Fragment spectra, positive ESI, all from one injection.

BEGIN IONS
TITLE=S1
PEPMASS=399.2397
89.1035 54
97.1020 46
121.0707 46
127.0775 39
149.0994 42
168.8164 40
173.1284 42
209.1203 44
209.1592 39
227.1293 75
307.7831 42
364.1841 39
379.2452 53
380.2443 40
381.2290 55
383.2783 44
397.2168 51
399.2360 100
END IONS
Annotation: Best ion formula, uncertain: C21H35O7+. This scan alone may not settle the call. Much of the strong signal is not assigned to this ion. RT 287 s.

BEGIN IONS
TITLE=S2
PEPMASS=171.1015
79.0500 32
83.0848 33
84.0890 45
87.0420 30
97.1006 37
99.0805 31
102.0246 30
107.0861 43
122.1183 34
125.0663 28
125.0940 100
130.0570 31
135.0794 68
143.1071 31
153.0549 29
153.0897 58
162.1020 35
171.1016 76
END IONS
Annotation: The ion is C9H15O3+. May be an in-source fragment. RT 191 s.

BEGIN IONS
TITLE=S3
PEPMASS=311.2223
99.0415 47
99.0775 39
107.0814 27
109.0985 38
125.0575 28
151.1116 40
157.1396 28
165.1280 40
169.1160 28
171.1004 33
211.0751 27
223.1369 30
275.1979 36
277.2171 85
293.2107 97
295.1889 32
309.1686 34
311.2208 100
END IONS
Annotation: The ion is C18H31O4+. RT 268 s.

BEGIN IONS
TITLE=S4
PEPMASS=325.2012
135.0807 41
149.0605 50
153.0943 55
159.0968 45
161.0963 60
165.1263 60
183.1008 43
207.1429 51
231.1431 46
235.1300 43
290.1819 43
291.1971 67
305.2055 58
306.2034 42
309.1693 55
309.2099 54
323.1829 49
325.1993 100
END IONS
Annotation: Best ion formula, uncertain: C18H29O5+. This scan alone may not settle the call. Much of the strong signal is not assigned to this ion. RT 238 s.

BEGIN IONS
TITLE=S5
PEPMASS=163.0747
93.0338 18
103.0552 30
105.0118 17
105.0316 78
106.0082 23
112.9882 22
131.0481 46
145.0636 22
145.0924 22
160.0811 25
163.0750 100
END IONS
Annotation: The ion is C10H11O2+. This scan alone may not settle the call. RT 210 s.

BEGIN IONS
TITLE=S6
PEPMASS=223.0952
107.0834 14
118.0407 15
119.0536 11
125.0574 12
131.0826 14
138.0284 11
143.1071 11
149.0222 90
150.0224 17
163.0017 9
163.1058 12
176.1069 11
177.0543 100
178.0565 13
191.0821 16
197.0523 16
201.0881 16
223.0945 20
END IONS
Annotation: [M+H]+ of C12H14O4, probably Diethyl phthalate, CCOC(=O)c1ccccc1C(=O)OCC. This scan alone may not settle the call. Estimated probability 0.77. RT 285 s.
Peak formulas, by exact mass: 223.0945 = precursor; 177.0543 = C10H9O3+ loss of C2H6O; 149.0222 = C8H5O3+ loss of C4H10O; 118.0407 = C8H6O+•
Structure candidates for C12H14O4 [M+H]+, most likely first: Diethyl phthalate, CCOC(=O)c1ccccc1C(=O)OCC (0.77); none of these (0.23)

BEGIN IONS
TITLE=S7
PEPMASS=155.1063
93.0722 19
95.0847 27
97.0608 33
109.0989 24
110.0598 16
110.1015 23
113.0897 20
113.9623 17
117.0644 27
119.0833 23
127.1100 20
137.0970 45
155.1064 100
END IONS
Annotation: Ion C9H15O2+, likely [M+H]+ of C9H14O2; structure open. RT 220 s.

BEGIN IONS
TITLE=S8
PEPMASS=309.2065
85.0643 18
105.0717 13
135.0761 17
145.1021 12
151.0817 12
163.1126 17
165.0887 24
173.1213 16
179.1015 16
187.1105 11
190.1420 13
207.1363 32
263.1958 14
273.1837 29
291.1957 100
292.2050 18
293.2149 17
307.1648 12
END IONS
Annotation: The ion is C18H29O4+. RT 320 s.

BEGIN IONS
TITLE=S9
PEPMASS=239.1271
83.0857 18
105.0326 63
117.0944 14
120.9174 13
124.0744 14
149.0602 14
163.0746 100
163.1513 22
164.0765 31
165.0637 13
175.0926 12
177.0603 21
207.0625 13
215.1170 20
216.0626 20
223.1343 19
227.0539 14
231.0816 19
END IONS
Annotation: The ion is C13H19O4+. This scan alone may not settle the call. Much of the strong signal is not assigned to this ion. RT 282 s.

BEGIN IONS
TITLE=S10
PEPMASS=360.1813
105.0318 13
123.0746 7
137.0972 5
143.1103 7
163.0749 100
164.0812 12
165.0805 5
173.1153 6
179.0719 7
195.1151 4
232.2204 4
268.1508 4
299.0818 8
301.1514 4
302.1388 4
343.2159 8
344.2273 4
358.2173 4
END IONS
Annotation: Best ion formula, uncertain: C20H26NO5+. Estimated probability 0.85. RT 317 s.
Peak formulas, by exact mass: 302.1388 = C17H20NO4+ loss of C3H6O; 195.1151 = C15H15+ loss of C5H11NO5; 163.0749 = C10H11O2+ loss of C10H15NO3

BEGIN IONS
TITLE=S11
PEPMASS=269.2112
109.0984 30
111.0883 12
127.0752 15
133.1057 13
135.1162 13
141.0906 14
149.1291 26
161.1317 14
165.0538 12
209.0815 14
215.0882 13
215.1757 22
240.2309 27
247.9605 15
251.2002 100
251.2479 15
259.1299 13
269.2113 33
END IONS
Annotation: The ion is C16H29O3+. Much of the strong signal is not assigned to this ion. RT 280 s.

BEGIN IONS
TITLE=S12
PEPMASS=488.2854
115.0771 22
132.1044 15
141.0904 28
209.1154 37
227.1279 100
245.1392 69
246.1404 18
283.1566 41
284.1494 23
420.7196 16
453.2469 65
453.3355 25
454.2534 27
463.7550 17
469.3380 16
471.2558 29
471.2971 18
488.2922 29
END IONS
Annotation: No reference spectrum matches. Formula: undetermined. Losses from the precursor: NH3 to 471.2558, H2O + NH3 to 453.2469. RT 286 s.

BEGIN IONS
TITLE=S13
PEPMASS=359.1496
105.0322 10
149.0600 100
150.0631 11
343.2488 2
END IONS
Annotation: [M+H]+ of C20H22O6, probably Triethylene glycol dibenzoate, O=C(OCCOCCOCCOC(=O)c1ccccc1)c1ccccc1. Estimated probability 0.89. RT 330 s.
Peak formulas, by exact mass: 149.0600 = C9H9O2+; 105.0322 = C7H5O+ benzoyl
Structure candidates for C20H22O6 [M+H]+, most likely first: Triethylene glycol dibenzoate, O=C(OCCOCCOCCOC(=O)c1ccccc1)c1ccccc1 (0.89); none of these (0.11)

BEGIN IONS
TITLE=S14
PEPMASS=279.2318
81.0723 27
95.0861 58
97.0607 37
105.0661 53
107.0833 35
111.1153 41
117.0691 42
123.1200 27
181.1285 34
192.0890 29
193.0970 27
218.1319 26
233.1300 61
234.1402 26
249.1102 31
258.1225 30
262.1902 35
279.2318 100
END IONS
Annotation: Best ion formula, uncertain: C18H31O2+. Much of the strong signal is not assigned to this ion. RT 294 s.

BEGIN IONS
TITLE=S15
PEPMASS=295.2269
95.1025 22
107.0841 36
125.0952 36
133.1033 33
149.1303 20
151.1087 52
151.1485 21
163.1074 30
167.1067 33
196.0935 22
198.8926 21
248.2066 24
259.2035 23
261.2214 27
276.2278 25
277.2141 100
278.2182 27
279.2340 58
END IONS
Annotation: The ion is C18H31O3+. Much of the strong signal is not assigned to this ion. RT 310 s.

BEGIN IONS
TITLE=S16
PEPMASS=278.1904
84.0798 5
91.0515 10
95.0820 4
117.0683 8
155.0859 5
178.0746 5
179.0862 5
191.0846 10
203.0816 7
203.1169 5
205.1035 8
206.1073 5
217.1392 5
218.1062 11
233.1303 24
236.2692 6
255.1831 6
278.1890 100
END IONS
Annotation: The ion is C20H24N+. RT 282 s.

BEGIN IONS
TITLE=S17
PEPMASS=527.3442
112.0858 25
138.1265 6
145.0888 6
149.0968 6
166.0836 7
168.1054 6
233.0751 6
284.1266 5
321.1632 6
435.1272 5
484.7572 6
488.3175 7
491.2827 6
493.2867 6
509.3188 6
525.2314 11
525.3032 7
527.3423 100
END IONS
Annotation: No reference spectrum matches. Formula: undetermined. Low-mass fragments fit 138.1265 C9H16N+, 112.0858 C5H10N3+. RT 240 s.

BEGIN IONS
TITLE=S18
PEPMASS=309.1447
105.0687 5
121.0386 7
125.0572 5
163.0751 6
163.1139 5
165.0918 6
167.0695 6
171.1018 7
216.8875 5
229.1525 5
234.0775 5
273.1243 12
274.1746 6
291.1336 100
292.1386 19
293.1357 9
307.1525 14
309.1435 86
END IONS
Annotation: Ion C15H21N2O5+, likely [M+H]+ of C15H20N2O5; structure open. This scan alone may not settle the call. Estimated probability 0.77. RT 195 s.
Peak formulas, by exact mass: 309.1435 = precursor; 291.1336 = C15H19N2O4+ loss of H2O; 171.1018 = C9H15O3+ loss of C6H6N2O2; 167.0695 = C9H11O3+ loss of C6H10N2O2; 163.0751 = C10H11O2+ loss of C5H10N2O3; 121.0386 = C6H5N2O+ loss of C9H16O4; 105.0687 = C8H9+

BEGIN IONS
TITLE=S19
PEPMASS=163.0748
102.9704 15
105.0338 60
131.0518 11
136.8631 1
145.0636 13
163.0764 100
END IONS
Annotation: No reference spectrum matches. Formula candidates: C10H11O2+ (score 0.90, explains 58%). If C10H11O2+: assigned ions: 145.0636 C10H9O+, 105.0338 C7H5O+. Losses from the precursor: H2O to 145.0636. RT 276 s.

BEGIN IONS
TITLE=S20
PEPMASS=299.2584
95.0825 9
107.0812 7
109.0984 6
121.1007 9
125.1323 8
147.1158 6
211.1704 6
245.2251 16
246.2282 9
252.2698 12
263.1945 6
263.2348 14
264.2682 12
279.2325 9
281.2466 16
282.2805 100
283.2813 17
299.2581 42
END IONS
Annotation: The ion is C18H35O3+. Much of the strong signal is not assigned to this ion. RT 335 s.

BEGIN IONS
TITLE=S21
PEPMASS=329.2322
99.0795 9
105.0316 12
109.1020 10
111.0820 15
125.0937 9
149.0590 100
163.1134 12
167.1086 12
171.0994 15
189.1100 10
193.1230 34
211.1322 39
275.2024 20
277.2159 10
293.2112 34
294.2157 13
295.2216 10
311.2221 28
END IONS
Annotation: Ion C18H33O5+, likely [M+H]+ of C18H32O5; structure open. This scan alone may not settle the call. Estimated probability 0.70. RT 271 s.
Peak formulas, by exact mass: 311.2221 = C18H31O4+ loss of H2O; 293.2112 = C18H29O3+ loss of 2 H2O; 211.1322 = C12H19O3+ loss of C6H14O2; 149.0590 = C9H9O2+ loss of C9H24O3; 99.0795 = C6H11O+

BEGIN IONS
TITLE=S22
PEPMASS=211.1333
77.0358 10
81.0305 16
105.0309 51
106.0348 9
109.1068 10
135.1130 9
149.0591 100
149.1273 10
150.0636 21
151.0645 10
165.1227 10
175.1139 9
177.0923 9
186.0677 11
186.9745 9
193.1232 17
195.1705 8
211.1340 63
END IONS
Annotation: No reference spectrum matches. Formula: undetermined. Low-mass fragments fit 149.1273 C6H17N2O2+. RT 268 s.

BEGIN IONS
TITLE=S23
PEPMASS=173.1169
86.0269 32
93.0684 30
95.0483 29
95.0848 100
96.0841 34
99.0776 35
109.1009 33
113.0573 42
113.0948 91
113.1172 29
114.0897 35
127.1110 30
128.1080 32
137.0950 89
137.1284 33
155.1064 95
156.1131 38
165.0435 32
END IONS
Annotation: Best ion formula, uncertain: C9H17O3+. This scan alone may not settle the call. RT 218 s.

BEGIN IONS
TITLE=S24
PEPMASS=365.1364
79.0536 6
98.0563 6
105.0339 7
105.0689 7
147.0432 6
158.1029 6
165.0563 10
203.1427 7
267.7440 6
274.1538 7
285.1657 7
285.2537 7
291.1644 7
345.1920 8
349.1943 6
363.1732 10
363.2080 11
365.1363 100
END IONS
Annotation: The ion is C20H22NaO5+. Another ion of the same compound would help confirm this. RT 215 s.

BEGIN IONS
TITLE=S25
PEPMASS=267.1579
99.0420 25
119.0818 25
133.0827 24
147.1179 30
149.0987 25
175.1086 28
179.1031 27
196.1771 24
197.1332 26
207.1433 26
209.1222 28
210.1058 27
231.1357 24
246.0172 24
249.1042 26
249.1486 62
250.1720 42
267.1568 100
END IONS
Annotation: Best ion formula, uncertain: C15H23O4+. This scan alone may not settle the call. Much of the strong signal is not assigned to this ion. RT 232 s.

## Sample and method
Species: Homo sapiens
Mass spectrometer: maXis
Preparation in this study: Swab samples analyzed by LC-MS on a C18 column in positive mode, maXis instrument.
Material: skin swab, head
Method: C18 column, positive mode, maXis
Data set: Surferbiome London
Keywords: surferbiome, american gut
